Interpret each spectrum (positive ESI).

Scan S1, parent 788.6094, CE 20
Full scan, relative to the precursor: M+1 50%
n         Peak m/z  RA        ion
1         184.075   100       C12H10NO+
2         185.078   5
3         658.590   2
4         678.629   3
5         788.606   23
Assignment: Ion C44H87NO8P+, likely [M+H]+ of C44H86NO8P; structure open. Likely class: Glycerophospholipids. tR 5.0 min.

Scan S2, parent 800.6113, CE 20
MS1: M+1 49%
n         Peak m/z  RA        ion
1         184.053   2
2         184.074   100       C5H15NO4P+
3         185.077   6
4         800.608   25        precursor
Assignment: Ion C45H87NO8P+, likely [M+H]+ of C45H86NO8P; structure open. tR 5.0 min.

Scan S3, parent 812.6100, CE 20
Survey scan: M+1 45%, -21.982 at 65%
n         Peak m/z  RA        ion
1         184.075   100       C12H10NO+
2         185.080   4
3         809.957   1
4         812.607   27        precursor
Assignment: Ion C46H87NO8P+, likely [M+H]+ of C46H86NO8P; structure open. tR 5.0 min.

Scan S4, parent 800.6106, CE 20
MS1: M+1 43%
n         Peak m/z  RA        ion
1         184.075   100       C12H10NO+
2         185.077   4
3         262.254   4
4         554.579   1
5         800.615   25        precursor
Assignment: Ion C45H87NO8P+, likely [M+H]+ of C45H86NO8P; structure open. tR 5.0 min.

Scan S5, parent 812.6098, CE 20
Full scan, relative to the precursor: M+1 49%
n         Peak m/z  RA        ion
1         184.026   1
2         184.075   100       C12H10NO+
3         185.079   5
4         812.613   28        precursor
Assignment: Ion C46H87NO8P+, likely [M+H]+ of C46H86NO8P; structure open. tR 4.9 min.

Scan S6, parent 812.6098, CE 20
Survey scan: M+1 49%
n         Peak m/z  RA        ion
1         184.076   100       C12H10NO+
2         185.068   1
3         185.081   6
4         812.610   32        precursor
Assignment: Ion C46H87NO8P+, likely [M+H]+ of C46H86NO8P; structure open. Likely class: Glycerophospholipids. A better scan would help confirm this. tR 4.9 min.

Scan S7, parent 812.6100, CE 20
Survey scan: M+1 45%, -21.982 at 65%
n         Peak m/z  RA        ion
1         184.074   100       C5H15NO4P+
2         185.080   3
3         535.471   2
4         700.601   2
5         812.614   23        precursor
Assignment: Ion C46H87NO8P+, likely [M+H]+ of C46H86NO8P; structure open. tR 5.0 min.

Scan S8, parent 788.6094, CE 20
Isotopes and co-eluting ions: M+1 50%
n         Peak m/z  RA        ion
1         184.075   100       C12H10NO+
2         185.078   6
3         186.083   1
4         658.585   2
5         788.611   27
Assignment: Ion C44H87NO8P+, likely [M+H]+ of C44H86NO8P; structure open. Likely class: Glycerophospholipids. A better scan would help confirm this. tR 5.0 min.

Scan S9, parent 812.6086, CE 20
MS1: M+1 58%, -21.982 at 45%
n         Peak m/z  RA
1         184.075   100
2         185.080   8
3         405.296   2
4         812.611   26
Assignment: Tentative composition C46H87NO8P+. A better scan would help confirm this. tR 5.0 min.

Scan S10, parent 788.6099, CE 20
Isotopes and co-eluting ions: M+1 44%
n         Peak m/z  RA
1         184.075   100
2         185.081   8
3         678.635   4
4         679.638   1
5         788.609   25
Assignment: The ion is C44H87NO8P+. A better scan would help confirm this. tR 5.0 min.

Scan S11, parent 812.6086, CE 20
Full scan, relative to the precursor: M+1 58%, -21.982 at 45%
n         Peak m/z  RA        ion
1         184.074   100       C5H15NO4P+
2         185.073   5
3         549.456   1
4         798.306   2
5         812.609   17        precursor
Assignment: Probably PC 38:3, C46H86NO8P, as [M+H]+. A better scan would help confirm this. tR 5.0 min.

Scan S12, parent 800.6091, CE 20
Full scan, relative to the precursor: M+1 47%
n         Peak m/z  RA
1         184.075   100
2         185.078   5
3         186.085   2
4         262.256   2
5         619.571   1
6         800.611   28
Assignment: Tentative composition C45H87NO8P+. A better scan would help confirm this. tR 5.0 min.

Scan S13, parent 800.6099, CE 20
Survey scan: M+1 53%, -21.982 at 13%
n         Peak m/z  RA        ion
1         184.075   100       C12H10NO+
2         185.077   8
3         620.600   1
4         638.627   1
5         800.613   30        precursor
Assignment: Tentative composition C45H87NO8P+. tR 4.9 min.

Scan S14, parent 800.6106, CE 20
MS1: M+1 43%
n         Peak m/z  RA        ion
1         184.074   100       C5H15NO4P+
2         184.118   1
3         185.077   6
4         187.934   1
5         262.257   2
6         800.613   31        precursor
Assignment: Tentative composition C45H87NO8P+. tR 5.0 min.

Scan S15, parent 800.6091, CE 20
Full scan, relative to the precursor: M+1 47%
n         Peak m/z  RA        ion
1         125.004   1
2         184.075   100       C12H10NO+
3         185.079   7
4         186.082   1
5         800.608   33        precursor
Assignment: Ion C45H87NO8P+, likely [M+H]+ of C45H86NO8P; structure open. Likely class: Glycerophospholipids. tR 5.0 min.

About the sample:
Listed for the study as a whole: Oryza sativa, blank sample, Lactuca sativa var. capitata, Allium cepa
Mass spectrometer: Waters Xevo G2 Q-Tof
Run details: tissue: leaf, stem; growth med: soil (promix and vermiculite); organism: Luffa aegyptiaca; cultivar: Futohetima
Study: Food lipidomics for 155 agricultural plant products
